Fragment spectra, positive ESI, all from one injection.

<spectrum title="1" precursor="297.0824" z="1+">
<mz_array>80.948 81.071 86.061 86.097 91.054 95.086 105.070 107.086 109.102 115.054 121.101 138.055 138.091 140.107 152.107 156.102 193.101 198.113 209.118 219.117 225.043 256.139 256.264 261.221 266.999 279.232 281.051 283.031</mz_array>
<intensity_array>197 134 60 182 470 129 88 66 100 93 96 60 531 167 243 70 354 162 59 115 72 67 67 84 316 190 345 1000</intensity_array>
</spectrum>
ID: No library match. No confident formula. Fragments with one fitting formula: 138.055 C7H8NO2+, 95.086 C7H11+, 91.054 C7H7+, 86.097 C5H12N+, 81.071 C6H9+. Observed at 6.7 min.

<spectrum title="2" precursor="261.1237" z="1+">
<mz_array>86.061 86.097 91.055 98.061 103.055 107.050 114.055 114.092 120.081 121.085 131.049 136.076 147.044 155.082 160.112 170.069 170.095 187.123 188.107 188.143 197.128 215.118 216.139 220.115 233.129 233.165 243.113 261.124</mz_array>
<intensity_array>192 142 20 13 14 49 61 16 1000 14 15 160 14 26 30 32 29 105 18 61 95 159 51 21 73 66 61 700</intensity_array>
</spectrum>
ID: [M+H]+ of C14H16N2O3; probably cyclo(-L-Phe-D-6-Hyp), O=C1C(Cc2ccccc2)N=C(O)C2(O)CCCN12 or a near isomer. Estimated probability 0.72. Observed at 6.7 min.
Possible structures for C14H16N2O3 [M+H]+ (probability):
- 30% cyclo(Phe-4-Hyp), O=C1C(Cc2ccccc2)N=C(O)C2CC(O)CN12
- 22% cyclo(-L-Phe-D-6-Hyp), O=C1C(Cc2ccccc2)N=C(O)C2(O)CCCN12
- 8% O=C1NC(Cc2ccccc2)C(=O)N2CCC(O)C12
- 6% 3S-hydroxylcyclo(S-Pro-S-Phe), O=C1NC(Cc2ccccc2)C(=O)N2C(O)CCC12
- 34% not listed

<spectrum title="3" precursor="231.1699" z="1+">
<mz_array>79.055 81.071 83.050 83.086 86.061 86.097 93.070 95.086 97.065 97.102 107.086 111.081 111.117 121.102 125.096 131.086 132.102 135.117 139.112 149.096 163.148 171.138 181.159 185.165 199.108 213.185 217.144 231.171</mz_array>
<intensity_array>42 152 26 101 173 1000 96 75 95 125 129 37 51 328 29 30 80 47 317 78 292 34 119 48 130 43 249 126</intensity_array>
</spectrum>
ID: Ion C11H23N2O3+, likely [M+H]+ of C11H22N2O3; structure open. This scan alone may not settle the call. Estimated probability 0.89. Observed at 6.4 min.

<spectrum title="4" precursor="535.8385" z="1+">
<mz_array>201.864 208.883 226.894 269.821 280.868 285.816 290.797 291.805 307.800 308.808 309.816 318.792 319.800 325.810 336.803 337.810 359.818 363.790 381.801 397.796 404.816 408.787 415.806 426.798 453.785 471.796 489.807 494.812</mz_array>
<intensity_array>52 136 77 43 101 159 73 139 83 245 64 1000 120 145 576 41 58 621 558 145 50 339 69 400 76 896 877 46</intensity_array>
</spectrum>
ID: Reads as inorganic or metal-containing ion. Estimated probability 0.80. Observed at 7.0 min.

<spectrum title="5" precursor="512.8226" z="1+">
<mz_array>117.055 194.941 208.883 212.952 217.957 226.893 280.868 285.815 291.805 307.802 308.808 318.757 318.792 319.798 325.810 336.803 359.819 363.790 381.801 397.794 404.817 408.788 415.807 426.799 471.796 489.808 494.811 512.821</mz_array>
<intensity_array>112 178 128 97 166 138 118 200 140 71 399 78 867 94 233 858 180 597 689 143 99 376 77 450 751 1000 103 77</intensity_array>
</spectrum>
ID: Reads as inorganic or metal-containing ion. Estimated probability 0.80. Observed at 6.9 min.

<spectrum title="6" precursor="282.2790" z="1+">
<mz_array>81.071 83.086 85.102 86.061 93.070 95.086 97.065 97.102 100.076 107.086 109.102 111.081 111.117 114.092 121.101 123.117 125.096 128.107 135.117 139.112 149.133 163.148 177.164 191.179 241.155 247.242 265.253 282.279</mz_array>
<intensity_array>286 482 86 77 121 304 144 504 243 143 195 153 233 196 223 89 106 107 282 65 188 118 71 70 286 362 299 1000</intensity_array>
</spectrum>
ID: Tentatively the lipid FA 18:1 amide (C18H35NO, [M+H]+). Estimated probability 0.52. Observed at 7.2 min.

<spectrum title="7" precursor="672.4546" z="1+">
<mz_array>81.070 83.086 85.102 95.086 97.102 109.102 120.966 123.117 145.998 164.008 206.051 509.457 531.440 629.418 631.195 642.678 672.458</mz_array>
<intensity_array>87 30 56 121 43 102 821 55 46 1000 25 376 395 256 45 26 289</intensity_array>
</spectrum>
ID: Likely the lipid PE 29:0 (C34H68NO8P, [M+Na]+). This ion alone may not settle the call. Estimated probability 0.78. Observed at 7.2 min.

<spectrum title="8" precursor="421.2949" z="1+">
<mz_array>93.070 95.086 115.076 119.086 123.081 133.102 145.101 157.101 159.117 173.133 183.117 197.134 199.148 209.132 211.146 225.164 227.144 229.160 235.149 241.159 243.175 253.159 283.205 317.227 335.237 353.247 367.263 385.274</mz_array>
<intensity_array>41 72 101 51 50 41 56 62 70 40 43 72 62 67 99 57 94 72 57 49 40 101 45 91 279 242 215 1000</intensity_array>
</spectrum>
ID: Tentatively COC(=O)CCC(C)C1CCC2C3C(=O)CC4CC(O)CCC4(C)C3CC(O)C12C or a related isomer (C25H40O5, [M+H]+). Class: Steroids and steroid derivatives. Estimated probability 0.51. Observed at 6.4 min.
Possible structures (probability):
- 40% COC(=O)CCC(C)C1CCC2C3C(=O)CC4CC(O)CCC4(C)C3CC(O)C12C as [M+H]+
- 7% COC(=O)CCC(C)C1CC(O)C2C3C(O)CC4CC(O)CCC4(C)C3CC(O)C12C as [M+H-H2O]+
- 53% not listed

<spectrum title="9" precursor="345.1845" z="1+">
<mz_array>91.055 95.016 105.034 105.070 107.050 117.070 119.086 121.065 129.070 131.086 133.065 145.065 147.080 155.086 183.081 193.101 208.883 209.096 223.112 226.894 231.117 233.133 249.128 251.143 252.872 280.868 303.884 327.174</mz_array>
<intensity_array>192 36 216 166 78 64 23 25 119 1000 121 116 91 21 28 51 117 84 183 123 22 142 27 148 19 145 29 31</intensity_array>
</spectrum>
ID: Best ion formula, uncertain: C24H25O2+. Estimated probability 0.84. Observed at 6.6 min.

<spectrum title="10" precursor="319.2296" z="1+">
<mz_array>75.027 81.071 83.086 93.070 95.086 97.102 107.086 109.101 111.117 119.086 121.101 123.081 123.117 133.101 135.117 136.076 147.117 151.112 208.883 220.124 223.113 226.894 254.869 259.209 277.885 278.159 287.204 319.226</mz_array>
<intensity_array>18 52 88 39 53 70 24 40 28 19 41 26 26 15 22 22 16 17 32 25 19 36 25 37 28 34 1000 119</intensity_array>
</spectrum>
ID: Best ion formula, uncertain: C20H31O3+. Much of the strong signal is not assigned to this ion. Observed at 6.6 min.

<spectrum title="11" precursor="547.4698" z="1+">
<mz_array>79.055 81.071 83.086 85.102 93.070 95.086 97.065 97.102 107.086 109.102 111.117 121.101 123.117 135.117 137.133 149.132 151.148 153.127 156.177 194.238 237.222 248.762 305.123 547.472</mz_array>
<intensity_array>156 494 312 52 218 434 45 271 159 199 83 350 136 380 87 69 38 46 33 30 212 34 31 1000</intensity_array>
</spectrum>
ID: Best ion formula, uncertain: C35H63O4+. Observed at 6.6 min.

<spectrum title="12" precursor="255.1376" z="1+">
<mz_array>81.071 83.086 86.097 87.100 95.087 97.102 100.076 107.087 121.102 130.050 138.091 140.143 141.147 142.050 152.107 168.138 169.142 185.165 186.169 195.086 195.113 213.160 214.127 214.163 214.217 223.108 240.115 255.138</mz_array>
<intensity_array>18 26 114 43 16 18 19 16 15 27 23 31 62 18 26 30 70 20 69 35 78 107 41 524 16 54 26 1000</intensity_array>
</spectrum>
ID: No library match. No confident formula. Fragments with one fitting formula: 140.143 C9H18N+, 86.097 C5H12N+. Observed at 6.8 min.

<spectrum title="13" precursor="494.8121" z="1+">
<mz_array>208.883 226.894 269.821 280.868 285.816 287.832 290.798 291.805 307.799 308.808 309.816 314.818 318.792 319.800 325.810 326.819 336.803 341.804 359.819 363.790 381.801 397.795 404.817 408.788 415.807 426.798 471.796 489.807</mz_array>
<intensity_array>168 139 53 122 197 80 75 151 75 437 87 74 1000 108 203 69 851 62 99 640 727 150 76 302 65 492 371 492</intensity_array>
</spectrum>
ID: Reads as inorganic or metal-containing ion. Estimated probability 0.80. Observed at 6.8 min.

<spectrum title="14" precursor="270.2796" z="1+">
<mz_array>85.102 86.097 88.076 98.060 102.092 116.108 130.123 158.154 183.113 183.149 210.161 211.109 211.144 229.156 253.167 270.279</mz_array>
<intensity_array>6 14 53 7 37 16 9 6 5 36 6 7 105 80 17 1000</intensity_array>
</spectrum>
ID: Best ion formula, uncertain: C17H36NO+. Observed at 7.2 min.

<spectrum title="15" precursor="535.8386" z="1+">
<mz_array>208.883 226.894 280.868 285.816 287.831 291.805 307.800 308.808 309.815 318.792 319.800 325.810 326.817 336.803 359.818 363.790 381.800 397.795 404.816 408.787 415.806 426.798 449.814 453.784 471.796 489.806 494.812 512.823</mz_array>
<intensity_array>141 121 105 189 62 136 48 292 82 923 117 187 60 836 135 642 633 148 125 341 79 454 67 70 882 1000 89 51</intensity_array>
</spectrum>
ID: Reads as inorganic or metal-containing ion. Estimated probability 0.80. Observed at 6.5 min.

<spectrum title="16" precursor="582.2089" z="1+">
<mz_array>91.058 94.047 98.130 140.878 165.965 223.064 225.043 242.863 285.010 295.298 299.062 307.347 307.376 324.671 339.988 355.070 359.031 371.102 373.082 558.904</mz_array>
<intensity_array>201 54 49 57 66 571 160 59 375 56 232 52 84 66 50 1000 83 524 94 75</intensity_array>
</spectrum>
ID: Reads as siloxane background ion. Estimated probability 0.95. Observed at 7.1 min.

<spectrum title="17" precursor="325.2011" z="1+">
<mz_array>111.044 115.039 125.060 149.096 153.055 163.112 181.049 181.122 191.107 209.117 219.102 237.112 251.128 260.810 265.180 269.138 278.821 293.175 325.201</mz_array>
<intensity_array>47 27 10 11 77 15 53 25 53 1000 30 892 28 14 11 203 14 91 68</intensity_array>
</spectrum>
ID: Ion C18H29O5+, likely [M+H]+ of C18H28O5; structure open. Estimated probability 0.84. Observed at 6.5 min.

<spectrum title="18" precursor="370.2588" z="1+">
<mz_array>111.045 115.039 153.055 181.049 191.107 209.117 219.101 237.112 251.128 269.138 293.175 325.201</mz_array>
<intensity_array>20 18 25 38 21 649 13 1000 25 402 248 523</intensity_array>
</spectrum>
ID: Best ion formula, uncertain: C20H36NO5+. Estimated probability 0.60. Observed at 6.5 min.

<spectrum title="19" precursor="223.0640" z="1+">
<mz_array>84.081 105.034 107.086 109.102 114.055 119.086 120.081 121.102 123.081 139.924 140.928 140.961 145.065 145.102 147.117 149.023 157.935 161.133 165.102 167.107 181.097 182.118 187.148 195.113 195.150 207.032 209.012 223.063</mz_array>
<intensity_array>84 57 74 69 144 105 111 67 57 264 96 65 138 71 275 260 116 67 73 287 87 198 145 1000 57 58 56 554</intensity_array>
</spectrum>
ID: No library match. No confident formula. Fragments with one fitting formula: 120.081 C8H10N+, 119.086 C9H11+, 107.086 C8H11+, 84.081 C5H10N+. Observed at 6.4 min.

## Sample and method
Organism or sample type: Alteromonas
Instrument: Q Exactive
Medium: iron-supplemented medium
Genotype: wild type
Extract: PPL SPE, acidified to pH 2
Method: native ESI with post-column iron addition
Data set: Altermonas Iron Limiting Media Metabolomic Profling
Tags: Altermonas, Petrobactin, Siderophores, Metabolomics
